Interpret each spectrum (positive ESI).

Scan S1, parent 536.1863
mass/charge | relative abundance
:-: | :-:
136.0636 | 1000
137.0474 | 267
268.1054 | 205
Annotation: Tentative formulas, best first: C17H35N3O14P+ 0.13. Retention time: 29 s.

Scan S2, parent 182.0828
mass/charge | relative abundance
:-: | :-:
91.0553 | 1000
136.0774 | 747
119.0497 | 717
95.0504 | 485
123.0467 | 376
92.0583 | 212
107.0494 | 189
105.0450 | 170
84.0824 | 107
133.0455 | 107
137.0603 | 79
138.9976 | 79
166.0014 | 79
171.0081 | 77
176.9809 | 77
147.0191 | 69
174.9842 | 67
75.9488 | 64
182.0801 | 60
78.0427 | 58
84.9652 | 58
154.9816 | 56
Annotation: [M+H]+ of C9H11NO3, probably Tyrosine, NC(Cc1ccc(O)cc1)C(=O)O. (p = 0.86). Retention time: 27 s.
Possible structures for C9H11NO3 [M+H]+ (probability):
0.86 Tyrosine, NC(Cc1ccc(O)cc1)C(=O)O
0.14 something else
Peak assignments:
m/z 84.0824 C5H10N+ (loss of C4H2O3)
m/z 91.0553 C7H7+ benzyl/tropylium
m/z 95.0504 C6H7O+ (loss of C3H5NO2)
m/z 107.0494 C7H7O+ hydroxybenzyl
m/z 119.0497 C8H7O+ (loss of CH5NO2)
m/z 136.0774 C8H10NO+ tyrosine immonium
m/z 137.0603 C8H9O2+ (loss of CH3NO)
m/z 182.0801 C9H12NO3+ precursor

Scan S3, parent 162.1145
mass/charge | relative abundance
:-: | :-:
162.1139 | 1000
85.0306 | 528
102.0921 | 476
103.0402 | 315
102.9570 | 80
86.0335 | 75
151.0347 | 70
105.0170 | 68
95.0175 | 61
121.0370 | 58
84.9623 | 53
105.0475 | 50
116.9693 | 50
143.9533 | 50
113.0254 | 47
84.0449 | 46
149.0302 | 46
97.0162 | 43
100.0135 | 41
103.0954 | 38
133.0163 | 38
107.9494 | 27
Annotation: Tentative composition C7H16NO3+. This scan alone may not settle the call. Retention time: 31 s.

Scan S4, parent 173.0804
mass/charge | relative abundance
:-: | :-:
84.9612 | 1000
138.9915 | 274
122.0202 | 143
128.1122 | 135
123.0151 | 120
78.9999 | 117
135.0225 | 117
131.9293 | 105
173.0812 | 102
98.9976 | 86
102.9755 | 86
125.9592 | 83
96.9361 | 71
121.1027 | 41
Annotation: Tentative composition C8H13O4+. This scan alone may not settle the call. Much of the strong signal is not assigned to this ion. Retention time: 47 s.

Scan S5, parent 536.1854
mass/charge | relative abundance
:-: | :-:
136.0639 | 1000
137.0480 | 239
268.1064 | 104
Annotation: Tentative formulas, best first: C17H35N3O14P+ 0.16. Retention time: 32 s.

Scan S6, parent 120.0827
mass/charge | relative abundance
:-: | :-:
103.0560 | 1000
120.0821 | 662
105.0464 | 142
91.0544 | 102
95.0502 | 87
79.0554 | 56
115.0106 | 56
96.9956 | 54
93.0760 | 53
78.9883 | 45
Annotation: Losses from the precursor: NH3 to 103.0560. Small ions: 79.0554 C6H7+. Retention time: 46 s.

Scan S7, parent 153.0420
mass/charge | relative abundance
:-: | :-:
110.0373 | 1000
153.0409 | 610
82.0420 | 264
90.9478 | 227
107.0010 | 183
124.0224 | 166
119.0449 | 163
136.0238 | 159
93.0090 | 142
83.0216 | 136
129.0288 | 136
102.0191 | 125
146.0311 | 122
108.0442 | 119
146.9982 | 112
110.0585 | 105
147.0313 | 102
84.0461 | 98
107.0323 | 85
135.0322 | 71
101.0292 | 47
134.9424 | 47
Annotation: Composition C5H5N4O2+; not identified further. This scan alone may not settle the call. Much of the strong signal is not assigned to this ion. Retention time: 31 s.

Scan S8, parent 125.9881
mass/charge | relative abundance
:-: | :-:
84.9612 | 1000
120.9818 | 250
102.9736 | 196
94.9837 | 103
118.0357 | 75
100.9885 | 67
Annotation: Reads as inorganic or metal-containing ion. This scan alone may not settle the call. (p = 0.52). Retention time: 49 s.

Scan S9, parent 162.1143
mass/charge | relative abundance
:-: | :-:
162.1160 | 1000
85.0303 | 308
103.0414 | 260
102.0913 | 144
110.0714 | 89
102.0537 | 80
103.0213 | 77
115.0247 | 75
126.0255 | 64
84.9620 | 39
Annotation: Losses from the precursor: C3H9N to 103.0414. Retention time: 32 s.

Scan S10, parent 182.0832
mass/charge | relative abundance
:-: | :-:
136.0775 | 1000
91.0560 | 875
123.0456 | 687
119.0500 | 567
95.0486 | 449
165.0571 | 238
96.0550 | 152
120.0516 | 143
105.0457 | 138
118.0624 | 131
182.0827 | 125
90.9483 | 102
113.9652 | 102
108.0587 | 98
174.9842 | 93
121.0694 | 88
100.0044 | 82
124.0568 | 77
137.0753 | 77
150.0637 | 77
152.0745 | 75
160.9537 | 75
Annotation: Composition C9H12NO3+; not identified further. This scan alone may not settle the call. Retention time: 28 s.

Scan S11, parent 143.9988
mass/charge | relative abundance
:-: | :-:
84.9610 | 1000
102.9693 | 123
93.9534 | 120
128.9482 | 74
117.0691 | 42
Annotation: Reads as inorganic or metal-containing ion. This scan alone may not settle the call. (p = 0.56). Retention time: 50 s.

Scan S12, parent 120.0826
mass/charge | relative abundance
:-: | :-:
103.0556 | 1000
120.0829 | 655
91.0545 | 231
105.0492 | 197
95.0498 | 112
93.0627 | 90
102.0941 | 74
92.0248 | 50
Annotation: Losses from the precursor: NH3 to 103.0556. Small ions: 91.0545 C7H7+. Possible markers: 91.0545 (benzyl or tropylium). Retention time: 45 s.

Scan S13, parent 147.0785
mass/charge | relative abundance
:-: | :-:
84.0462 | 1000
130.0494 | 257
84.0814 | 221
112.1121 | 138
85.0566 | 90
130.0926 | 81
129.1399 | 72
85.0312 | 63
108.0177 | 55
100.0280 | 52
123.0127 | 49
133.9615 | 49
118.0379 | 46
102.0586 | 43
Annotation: Small ions: 84.0814 C5H10N+. Possible markers: 84.0814 (lysine or pipecolate immonium). Retention time: 31 s.

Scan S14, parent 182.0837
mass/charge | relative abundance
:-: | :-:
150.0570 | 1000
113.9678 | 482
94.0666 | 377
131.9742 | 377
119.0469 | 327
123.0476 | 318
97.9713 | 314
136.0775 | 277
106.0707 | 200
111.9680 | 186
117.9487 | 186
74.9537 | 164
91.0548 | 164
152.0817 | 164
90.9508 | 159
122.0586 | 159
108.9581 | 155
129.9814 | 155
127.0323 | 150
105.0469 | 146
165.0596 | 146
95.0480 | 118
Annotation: Losses from the precursor: CH4O to 150.0570, CH2O2 to 136.0775. Small ions: 94.0666 C6H8N+, 91.0548 C7H7+. Possible markers: 91.0548 (benzyl or tropylium). Retention time: 43 s.

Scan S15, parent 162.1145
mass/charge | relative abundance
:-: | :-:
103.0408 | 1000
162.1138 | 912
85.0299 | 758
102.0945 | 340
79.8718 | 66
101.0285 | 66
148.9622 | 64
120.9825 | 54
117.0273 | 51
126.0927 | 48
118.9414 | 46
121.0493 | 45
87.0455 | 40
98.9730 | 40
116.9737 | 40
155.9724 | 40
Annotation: Tentative composition C7H16NO3+. This scan alone may not settle the call. Retention time: 29 s.

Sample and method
Organism or sample type: Mus musculus
Instrument: maXis
Health: uninfected control
Material: heart tissue
Data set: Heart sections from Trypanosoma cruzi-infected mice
